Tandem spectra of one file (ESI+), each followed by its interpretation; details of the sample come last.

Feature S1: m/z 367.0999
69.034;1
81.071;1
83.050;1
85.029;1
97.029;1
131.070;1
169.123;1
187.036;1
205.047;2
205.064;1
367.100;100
Mass differences fit C6H10O5 to 205.047, C6H12O6 to 187.036. Ion formula probably C15H20NaO9+. CE 27.5.
Possible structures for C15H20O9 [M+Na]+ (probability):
  O=C(O)C(Cc1ccc(O)cc1)OC1OC(CO)C(O)C(O)C1O, p=0.14
  not listed, p=0.86

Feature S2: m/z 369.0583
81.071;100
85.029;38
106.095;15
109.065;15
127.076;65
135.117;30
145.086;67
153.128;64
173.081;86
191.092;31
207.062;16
Small ions: 173.081 C8H13O4+, 153.128 C10H17O+, 145.086 C7H13O3+, 127.076 C7H11O2+, 85.029 C4H5O2+. No formula scored well. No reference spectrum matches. CE 27.5.

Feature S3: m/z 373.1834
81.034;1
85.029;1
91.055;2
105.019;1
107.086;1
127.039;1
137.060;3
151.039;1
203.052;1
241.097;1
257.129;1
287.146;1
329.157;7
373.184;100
Ion formula probably C16H30NaO8+. CE 27.5.

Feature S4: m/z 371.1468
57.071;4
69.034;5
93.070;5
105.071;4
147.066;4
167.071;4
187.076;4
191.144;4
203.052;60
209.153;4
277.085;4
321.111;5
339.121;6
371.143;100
Small ions: 167.071 C9H11O3+, 147.066 C7H7N4+, 93.070 C7H9+. No formula scored well. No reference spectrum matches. CE 27.5.

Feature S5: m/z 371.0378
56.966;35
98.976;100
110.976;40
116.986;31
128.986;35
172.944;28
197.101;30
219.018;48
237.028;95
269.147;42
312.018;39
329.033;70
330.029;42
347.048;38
No formula scored well. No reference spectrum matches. CE 27.5.

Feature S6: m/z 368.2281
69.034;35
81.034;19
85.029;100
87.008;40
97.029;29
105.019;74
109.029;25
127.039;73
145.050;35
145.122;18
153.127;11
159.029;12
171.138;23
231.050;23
Ion formula probably C16H34NO8+. CE 27.5.

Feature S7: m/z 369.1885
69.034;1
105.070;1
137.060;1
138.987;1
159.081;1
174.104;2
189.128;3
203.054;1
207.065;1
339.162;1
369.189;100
Small ions: 105.070 C8H9+. Tentative formulas, best first: C17H30NaO7+ (66% of fragment height). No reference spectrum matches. CE 27.5.

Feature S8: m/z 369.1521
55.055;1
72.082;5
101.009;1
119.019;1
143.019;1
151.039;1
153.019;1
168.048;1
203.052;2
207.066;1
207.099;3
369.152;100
Mass differences fit C6H10O5 to 207.099. Ion formula probably C16H26NaO8+. CE 27.5.
Possible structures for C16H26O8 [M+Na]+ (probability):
  CC(=CCOC1OC(CO)C(O)C(O)C1O)CCC=C(C)C(=O)O, p=0.20
  CC(=CC=CCC(C)C(=O)O)COC1OC(CO)C(O)C(O)C1O, p=0.05
  nepetaside, CC1COC(=O)C2C(C)C(OC3OC(CO)C(O)C(O)C3O)CC12, p=0.04
  not listed, p=0.71

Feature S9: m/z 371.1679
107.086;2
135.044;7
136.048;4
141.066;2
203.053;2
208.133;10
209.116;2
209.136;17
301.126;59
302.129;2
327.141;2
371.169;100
Tentative formulas, best first: C22H27O3S+ (56% of fragment height). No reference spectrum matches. CE 27.5.

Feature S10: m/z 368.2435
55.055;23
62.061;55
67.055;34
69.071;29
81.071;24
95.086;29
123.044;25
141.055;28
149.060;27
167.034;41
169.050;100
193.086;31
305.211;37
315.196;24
Ion formula probably C20H34NO5+. CE 27.5.

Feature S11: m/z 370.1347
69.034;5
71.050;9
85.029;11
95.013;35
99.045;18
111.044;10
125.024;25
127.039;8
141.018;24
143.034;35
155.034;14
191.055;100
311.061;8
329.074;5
Ion formula probably C13H24NO11+. CE 27.5.

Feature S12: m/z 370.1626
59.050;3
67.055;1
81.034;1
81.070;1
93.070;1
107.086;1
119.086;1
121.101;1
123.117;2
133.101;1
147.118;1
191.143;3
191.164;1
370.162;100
Small ions: 123.117 C9H15+, 121.101 C9H13+, 107.086 C8H11+, 93.070 C7H9+, 81.070 C6H9+. No formula scored well. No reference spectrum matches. CE 27.5.

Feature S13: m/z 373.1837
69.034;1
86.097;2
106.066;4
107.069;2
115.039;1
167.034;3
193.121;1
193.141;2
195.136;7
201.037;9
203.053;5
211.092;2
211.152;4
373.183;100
Mass differences fit C6H12O6 to 193.121. Small ions: 115.039 C5H7O3+, 106.066 C7H8N+, 86.097 C5H12N+. Commonly read as 86.097 (leucine or isoleucine immonium), though other structures fit. No formula scored well. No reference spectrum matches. CE 27.5.

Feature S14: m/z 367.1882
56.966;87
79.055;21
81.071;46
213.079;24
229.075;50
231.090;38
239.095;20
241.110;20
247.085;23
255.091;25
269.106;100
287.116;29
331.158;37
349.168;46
Likely metal adduct ion. CE 27.5.

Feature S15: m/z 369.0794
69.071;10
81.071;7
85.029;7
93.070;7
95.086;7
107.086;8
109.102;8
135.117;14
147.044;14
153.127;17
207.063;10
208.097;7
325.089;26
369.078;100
Mass differences fit CO2 to 325.089. Ion formula probably C14H18NaO10+. CE 27.5.

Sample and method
Study organism: Ardisia japonica
Acquired on: Q Exactive
Data set: Reference metabolome of Ardisia japonica, several tissues, redundant spectra removed
